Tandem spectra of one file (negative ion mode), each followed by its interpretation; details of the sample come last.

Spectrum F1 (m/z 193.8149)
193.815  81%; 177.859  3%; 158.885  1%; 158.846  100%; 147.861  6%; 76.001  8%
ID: Reads as inorganic or metal-containing ion. Estimated probability 0.65. Eluted at 0.4 min. CE 30.

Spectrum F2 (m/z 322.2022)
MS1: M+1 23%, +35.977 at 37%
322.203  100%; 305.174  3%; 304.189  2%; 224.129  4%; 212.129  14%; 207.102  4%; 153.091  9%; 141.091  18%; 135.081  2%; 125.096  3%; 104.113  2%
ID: Mass differences fit NH3 to 305.174. Eluted at 0.6 min. CE 30.

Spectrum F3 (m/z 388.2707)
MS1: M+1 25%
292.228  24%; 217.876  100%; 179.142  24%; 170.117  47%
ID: Ion formula probably C20H38NO6-. A better scan would help confirm this. Much of the strong signal is not assigned to this ion. Eluted at 0.6 min. CE 30.

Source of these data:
Species: Homo sapiens
MS platform: Thermo Q Exactive HF hybrid Orbitrap
Preparation in this study: Cells extracted with methanol/MTBE; reversed-phase CSH C18 UHPLC with Q Exactive HF Orbitrap, positive and negative ESI; MS-DIAL processing.
Study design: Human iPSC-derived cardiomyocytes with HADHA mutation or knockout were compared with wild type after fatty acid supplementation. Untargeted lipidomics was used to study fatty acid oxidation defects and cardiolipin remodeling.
Run details: method: reversed phase C18, negative mode; material: iPSC-derived cardiomyocytes; mass range: lowmz; time: 6 days; treatment: fatty acid supplementation; genotype: HADHA knockout
Project: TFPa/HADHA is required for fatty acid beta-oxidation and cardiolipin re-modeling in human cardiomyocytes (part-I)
